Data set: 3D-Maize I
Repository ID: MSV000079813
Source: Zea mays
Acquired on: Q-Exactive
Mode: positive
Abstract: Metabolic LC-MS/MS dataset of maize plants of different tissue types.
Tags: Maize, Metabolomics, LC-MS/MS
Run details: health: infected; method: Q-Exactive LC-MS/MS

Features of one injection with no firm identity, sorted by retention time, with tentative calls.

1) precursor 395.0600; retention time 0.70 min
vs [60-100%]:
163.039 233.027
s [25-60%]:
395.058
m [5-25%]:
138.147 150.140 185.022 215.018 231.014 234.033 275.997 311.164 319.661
Tentative composition C15H16NaO11+.
Peaks:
- 395.058 C15H16NaO11+ precursor
- 233.027 C6H10NaO8+
- 231.014 C8H7O8+
- 215.018 C6H8NaO7+
- 185.022 C9H6NaO3+
- 163.039 C9H7O3+
Ranked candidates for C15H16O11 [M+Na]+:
- 2-O-caffeoylglucaric acid, O=C(C=Cc1ccc(O)c(O)c1)OC(C(=O)O)C(O)C(O)C(O)C(=O)O (35%)
- something else (65%)

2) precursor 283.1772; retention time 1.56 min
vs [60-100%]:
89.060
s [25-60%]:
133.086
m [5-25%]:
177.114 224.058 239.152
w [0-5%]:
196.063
Likely Hexaethylene glycol, OCCOCCOCCOCCOCCOCCO (C12H26O7, [M+H]+).
Peaks:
- 133.086 C6H13O3+ (*CCOCCOCCO)
- 89.060 C4H9O2+ (*CCOCCO)
Ranked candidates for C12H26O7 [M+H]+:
- Hexaethylene glycol, OCCOCCOCCOCCOCCOCCO (81%)
- something else (19%)

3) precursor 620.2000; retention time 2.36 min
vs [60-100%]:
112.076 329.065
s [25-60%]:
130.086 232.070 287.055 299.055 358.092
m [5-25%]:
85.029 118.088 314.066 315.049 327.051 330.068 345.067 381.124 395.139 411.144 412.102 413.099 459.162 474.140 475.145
Likely formula C29H33NO14 ([M+H]+, ion C29H34NO14+).
Peaks:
- 474.140 C23H24NO10+
- 411.144 C23H23O7+
- 381.124 C11H25O14+
- 358.092 C18H16NO7+
- 345.067 C10H17O13+
- 329.065 C17H13O7+
- 327.051 C17H11O7+
- 314.066 C16H12NO6+
- 299.055 C16H11O6+
- 287.055 C15H11O6+
- 130.086 C6H12NO2+
- 112.076 C6H10NO+
- 85.029 C4H5O2+

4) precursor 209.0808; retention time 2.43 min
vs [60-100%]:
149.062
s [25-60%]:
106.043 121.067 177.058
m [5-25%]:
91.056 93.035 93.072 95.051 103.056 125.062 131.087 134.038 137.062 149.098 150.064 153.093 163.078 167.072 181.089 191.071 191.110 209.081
The ion is C11H13O4+. A better scan would help confirm this. Some main peaks are unassigned, so the spectrum may be mixed.

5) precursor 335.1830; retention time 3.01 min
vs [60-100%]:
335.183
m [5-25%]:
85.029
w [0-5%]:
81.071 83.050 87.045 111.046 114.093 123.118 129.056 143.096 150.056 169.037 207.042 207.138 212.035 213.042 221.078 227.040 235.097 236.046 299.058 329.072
By mass alone: 87.045 C4H7O2+, 85.029 C4H5O2+.

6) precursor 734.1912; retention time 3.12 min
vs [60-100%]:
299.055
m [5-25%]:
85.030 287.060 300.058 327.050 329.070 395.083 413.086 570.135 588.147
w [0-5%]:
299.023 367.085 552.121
Ranked ion formulas (unconfirmed): C33H36NO18+ (94% of fragment height); C37H36NO13S+ (94% of fragment height).

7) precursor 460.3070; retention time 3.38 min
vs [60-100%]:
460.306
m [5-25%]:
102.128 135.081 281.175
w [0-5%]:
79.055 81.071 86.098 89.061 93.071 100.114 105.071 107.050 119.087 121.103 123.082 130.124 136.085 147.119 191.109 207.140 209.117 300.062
Tentative composition C27H42NO5+.
Peaks:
- 460.306 C27H42NO5+ precursor
- 281.175 C16H25O4+
- 209.117 C12H17O3+
- 207.140 C13H19O2+
- 135.081 C9H11O+
- 107.050 C7H7O+
- 105.071 C8H9+
- 102.128 C6H16N+

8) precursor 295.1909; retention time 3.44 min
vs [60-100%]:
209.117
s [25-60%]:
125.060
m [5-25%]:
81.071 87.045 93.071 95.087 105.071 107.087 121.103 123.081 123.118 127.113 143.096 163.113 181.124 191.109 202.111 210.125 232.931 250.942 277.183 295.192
The ion is C17H27O4+.

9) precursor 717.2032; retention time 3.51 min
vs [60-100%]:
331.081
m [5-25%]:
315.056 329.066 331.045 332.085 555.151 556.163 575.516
Neutral losses: C6H10O5 to 555.151. Ranked ion formulas (unconfirmed): C34H37O17+ (80% of fragment height). The first would be C34H36O17 as [M+H]+. If C34H37O17+: fragment formulas: 555.151 C28H27O12+, 331.081 C17H15O7+, 331.045 C16H11O8+, 329.066 C17H13O7+, 315.056 C9H15O12+.

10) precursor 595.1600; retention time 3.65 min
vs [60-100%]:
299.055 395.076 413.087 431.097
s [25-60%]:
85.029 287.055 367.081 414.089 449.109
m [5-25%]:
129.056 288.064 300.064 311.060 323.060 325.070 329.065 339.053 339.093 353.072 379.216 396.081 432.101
By mass alone: 85.029 C4H5O2+. Ranked ion formulas (unconfirmed): C26H31N2O12S+ (97% of fragment height).

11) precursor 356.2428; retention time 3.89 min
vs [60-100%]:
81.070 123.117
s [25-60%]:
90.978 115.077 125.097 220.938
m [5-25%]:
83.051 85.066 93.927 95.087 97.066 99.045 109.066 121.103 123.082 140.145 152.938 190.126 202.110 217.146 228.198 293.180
The ion is C19H34NO5+.

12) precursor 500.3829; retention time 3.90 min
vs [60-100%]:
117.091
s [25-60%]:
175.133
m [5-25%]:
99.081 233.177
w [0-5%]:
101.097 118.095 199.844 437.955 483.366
Likely PPG (8), CC(O)COC(C)COC(C)COC(C)COC(C)COC(C)COC(C)COC(C)CO (C24H50O9, [M+NH4]+).
Peaks:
- 175.133 C9H19O3+
- 117.091 C6H13O2+
- 99.081 C6H11O+
Ranked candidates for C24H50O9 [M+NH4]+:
- PPG (8), CC(O)COC(C)COC(C)COC(C)COC(C)COC(C)COC(C)COC(C)CO (75%)
- OCCCOCCCOCCCOCCCOCCCOCCCOCCCOCCCO (5%)
- CC(O)COC(C)COC(C)COC(C)COCC(C)OCC(C)OCC(C)OCC(C)O (4%)
- something else (16%)

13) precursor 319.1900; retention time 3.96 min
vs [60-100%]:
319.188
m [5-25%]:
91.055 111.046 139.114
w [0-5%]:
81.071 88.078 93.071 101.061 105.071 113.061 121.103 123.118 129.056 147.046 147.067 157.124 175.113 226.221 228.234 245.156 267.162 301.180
Neutral losses: H2O to 301.180. By mass alone: 123.118 C9H15+, 105.071 C8H9+, 91.055 C7H7+.

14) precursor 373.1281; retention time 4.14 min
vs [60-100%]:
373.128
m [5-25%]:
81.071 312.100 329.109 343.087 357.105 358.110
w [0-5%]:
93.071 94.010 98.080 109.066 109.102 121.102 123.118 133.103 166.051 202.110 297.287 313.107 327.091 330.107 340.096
Likely formula C20H20O7 ([M+H]+, ion C20H21O7+).

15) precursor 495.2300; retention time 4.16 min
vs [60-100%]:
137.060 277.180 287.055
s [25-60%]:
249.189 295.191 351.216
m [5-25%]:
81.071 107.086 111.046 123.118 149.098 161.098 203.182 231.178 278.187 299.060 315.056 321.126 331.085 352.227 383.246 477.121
By mass alone: 123.118 C9H15+, 107.086 C8H11+.

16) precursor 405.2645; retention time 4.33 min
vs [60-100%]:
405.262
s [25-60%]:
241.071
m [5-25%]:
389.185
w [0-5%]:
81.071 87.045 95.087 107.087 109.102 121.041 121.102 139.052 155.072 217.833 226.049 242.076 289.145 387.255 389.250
By mass alone: 121.102 C9H13+, 109.102 C8H13+, 107.087 C8H11+.

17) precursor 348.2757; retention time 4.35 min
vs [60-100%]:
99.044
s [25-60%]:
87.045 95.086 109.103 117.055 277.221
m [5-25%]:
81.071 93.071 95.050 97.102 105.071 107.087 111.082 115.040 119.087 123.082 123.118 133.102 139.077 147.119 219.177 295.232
By mass alone: 133.102 C10H13+, 117.055 C5H9O3+, 99.044 C5H7O2+, 95.086 C7H11+, 95.050 C6H7O+.

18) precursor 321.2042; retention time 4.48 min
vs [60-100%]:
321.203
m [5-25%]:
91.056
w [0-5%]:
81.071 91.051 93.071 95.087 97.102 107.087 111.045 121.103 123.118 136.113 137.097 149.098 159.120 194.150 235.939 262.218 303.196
Neutral losses: H2O to 303.196. By mass alone: 123.118 C9H15+, 107.087 C8H11+, 97.102 C7H13+, 95.087 C7H11+, 93.071 C7H9+.

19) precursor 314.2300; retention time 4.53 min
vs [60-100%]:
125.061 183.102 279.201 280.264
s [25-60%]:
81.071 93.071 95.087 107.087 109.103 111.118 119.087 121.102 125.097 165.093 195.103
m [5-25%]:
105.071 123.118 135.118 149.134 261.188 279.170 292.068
By mass alone: 111.118 C8H15+.

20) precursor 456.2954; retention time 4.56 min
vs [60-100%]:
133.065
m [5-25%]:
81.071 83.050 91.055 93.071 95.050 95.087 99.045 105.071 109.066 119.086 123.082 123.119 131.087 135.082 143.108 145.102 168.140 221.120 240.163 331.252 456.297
Tentative composition C24H42NO7+.
Peaks:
- 456.297 C24H42NO7+ precursor
- 145.102 C11H13+
- 143.108 C8H15O2+
- 133.065 C9H9O+
- 123.082 C8H11O+
- 119.086 C9H11+
- 109.066 C7H9O+
- 105.071 C8H9+
- 95.050 C6H7O+
- 93.071 C7H9+
- 91.055 C7H7+
- 83.050 C5H7O+
- 81.071 C6H9+

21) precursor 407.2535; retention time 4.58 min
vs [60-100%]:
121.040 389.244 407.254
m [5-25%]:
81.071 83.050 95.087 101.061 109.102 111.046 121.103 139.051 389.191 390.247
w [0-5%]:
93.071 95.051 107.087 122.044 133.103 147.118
Neutral losses: H2O to 389.244. By mass alone: 109.102 C8H13+, 95.087 C7H11+.

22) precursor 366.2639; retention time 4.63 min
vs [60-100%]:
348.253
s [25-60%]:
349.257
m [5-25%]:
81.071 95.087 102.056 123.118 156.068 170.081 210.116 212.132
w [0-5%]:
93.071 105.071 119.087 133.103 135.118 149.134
Tentative composition C21H36NO4+. This spectrum alone may not be enough to confirm it.
Peaks:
- 348.253 C21H34NO3+ (loss of H2O)
- 170.081 C8H12NO3+
- 149.134 C11H17+
- 135.118 C10H15+
- 119.087 C9H11+
- 105.071 C8H9+
- 102.056 C4H8NO2+
- 93.071 C7H9+
